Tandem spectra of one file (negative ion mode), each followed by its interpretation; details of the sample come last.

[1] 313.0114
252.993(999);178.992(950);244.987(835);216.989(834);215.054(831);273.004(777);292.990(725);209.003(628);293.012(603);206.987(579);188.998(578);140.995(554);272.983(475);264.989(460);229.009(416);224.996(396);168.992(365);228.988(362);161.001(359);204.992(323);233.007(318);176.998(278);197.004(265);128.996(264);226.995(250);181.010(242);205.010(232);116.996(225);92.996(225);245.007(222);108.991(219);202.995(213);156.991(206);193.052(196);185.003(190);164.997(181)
Likely metal adduct ion. The spectrum may be mixed. RT 355 s. Collision energy 40.

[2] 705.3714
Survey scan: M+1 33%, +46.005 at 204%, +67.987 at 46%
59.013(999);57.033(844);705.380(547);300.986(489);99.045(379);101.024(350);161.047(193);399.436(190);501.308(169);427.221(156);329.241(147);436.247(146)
Ranked ion formulas (unconfirmed): C35H53N4O11- (87% of fragment height). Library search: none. RT 355 s. Collision energy 40.

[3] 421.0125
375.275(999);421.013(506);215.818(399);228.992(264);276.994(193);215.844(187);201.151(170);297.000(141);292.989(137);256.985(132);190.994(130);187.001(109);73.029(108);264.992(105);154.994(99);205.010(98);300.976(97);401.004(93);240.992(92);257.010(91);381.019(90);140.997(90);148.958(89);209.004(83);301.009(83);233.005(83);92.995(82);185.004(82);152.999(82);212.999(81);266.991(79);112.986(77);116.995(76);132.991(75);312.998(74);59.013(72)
No confident formula. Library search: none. The spectrum may be mixed. RT 356 s. Collision energy 40.

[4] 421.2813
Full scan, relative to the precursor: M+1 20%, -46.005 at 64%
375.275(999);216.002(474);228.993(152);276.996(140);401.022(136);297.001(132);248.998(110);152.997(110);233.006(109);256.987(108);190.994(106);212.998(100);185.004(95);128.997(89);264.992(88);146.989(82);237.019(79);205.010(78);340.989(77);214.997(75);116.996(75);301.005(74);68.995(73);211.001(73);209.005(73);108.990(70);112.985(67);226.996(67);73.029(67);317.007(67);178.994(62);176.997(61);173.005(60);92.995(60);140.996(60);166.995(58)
Best ion formula, uncertain: C21H41O8-. This ion alone may not settle the call. RT 352 s. Collision energy 40.

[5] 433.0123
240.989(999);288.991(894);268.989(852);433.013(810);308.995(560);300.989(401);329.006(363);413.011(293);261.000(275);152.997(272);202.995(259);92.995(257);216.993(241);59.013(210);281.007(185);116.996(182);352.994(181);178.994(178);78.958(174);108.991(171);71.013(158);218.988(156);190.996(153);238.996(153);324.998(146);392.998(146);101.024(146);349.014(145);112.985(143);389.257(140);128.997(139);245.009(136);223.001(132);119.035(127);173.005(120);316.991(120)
No confident formula. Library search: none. The spectrum may be mixed. RT 356 s. Collision energy 40.

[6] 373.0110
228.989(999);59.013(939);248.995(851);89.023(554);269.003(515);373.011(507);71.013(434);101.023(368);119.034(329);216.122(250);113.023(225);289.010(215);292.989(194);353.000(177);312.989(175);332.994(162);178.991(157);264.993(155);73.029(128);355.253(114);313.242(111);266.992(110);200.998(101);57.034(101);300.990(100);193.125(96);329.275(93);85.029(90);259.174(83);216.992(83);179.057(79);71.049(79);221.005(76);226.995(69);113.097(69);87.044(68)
No confident formula. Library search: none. The spectrum may be mixed. RT 356 s. Collision energy 40.

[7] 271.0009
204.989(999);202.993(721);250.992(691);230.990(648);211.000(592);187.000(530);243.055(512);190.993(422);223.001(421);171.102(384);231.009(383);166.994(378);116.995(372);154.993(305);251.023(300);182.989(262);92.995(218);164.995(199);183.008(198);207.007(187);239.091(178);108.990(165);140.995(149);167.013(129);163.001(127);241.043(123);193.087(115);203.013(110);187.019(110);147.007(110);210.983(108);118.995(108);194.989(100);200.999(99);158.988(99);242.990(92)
No confident formula. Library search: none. The spectrum may be mixed. RT 353 s. Collision energy 40.

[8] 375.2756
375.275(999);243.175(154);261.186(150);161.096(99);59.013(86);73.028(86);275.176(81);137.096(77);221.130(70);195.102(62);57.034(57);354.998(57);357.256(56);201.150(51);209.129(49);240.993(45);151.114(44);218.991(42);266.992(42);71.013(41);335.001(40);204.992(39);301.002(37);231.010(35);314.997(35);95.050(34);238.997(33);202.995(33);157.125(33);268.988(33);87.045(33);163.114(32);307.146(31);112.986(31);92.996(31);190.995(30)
Best ion formula, uncertain: C20H39O6-. This scan alone may not settle the call. The spectrum may be mixed. RT 354 s. Collision energy 40.

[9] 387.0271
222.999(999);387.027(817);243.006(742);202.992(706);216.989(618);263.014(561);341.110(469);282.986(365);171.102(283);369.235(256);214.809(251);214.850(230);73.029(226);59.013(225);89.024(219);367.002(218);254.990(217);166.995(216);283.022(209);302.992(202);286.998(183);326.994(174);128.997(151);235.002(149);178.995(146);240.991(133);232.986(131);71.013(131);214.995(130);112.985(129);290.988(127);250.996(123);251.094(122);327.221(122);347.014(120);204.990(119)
Likely metal adduct ion. The spectrum may be mixed. RT 353 s. Collision energy 40.

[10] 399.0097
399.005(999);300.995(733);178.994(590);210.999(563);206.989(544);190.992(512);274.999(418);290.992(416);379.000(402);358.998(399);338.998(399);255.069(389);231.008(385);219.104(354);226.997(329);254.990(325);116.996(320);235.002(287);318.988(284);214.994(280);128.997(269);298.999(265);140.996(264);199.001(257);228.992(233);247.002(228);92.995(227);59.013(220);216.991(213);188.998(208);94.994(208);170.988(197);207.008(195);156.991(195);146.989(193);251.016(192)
Mass differences fit HF to 379.000. Ranked ion formulas (unconfirmed): C11H16N2O8PS2- (68% of fragment height). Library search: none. The spectrum may be mixed. RT 353 s. Collision energy 40.

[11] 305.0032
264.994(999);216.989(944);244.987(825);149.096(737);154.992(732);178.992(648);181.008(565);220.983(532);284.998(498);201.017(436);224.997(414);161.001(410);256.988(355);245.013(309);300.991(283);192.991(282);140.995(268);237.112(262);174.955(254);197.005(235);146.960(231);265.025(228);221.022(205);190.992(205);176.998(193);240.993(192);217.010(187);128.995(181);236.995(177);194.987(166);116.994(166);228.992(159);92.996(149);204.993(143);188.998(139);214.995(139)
Likely metal adduct ion. The spectrum may be mixed. RT 355 s. Collision energy 40.

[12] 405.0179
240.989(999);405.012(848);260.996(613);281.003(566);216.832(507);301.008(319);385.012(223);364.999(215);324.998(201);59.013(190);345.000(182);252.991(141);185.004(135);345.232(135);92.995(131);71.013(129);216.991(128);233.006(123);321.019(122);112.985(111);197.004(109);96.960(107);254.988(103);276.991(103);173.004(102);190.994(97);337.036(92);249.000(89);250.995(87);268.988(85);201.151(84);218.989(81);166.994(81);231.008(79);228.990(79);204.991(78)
No confident formula. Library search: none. The spectrum may be mixed. RT 354 s. Collision energy 40.

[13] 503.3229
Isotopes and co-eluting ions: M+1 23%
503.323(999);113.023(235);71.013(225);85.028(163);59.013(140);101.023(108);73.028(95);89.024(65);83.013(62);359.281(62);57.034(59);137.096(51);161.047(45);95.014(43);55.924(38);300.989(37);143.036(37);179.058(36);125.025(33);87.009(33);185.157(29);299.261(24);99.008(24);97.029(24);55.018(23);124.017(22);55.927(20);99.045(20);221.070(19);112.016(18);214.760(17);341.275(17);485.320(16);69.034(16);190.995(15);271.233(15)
No confident formula. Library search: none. RT 354 s. Collision energy 40.

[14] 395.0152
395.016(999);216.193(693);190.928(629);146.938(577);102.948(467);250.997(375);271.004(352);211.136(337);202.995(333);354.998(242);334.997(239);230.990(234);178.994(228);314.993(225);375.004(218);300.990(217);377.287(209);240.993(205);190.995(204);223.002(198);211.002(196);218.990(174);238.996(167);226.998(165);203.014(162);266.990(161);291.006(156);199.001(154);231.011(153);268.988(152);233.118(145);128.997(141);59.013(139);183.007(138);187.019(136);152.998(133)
No confident formula. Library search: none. The spectrum may be mixed. RT 354 s. Collision energy 40.

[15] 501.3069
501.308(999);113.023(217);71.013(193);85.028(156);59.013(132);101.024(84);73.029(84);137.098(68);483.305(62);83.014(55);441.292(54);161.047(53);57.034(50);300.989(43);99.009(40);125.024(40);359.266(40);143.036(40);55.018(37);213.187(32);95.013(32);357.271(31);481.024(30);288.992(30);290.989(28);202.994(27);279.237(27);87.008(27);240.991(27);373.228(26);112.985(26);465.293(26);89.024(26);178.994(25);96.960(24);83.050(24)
No confident formula. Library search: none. The spectrum may be mixed. RT 356 s. Collision energy 40.

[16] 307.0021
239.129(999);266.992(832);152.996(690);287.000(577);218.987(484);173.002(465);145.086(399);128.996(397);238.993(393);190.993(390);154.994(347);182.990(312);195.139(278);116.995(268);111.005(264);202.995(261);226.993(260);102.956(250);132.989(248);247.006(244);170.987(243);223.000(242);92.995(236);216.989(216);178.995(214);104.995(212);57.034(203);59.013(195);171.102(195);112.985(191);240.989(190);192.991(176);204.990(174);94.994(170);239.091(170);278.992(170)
The ion at 152.996 would be the monomer if this is a proton-bound dimer. No confident formula. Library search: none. The spectrum may be mixed. RT 353 s. Collision energy 40.

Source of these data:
Species: Triticum aestivum
Instrument: Thermo Q Exactive HF-X Orbitrap
Run details: strain: Zhoumai 22; material: grain; method: negative polarity, C18; extract: 80% methanol; chromatography: Reversed phase; Thermo Hypersil GOLD C18 (100 x 2.1mm, 1.9um); cultivar: ZM22
Title: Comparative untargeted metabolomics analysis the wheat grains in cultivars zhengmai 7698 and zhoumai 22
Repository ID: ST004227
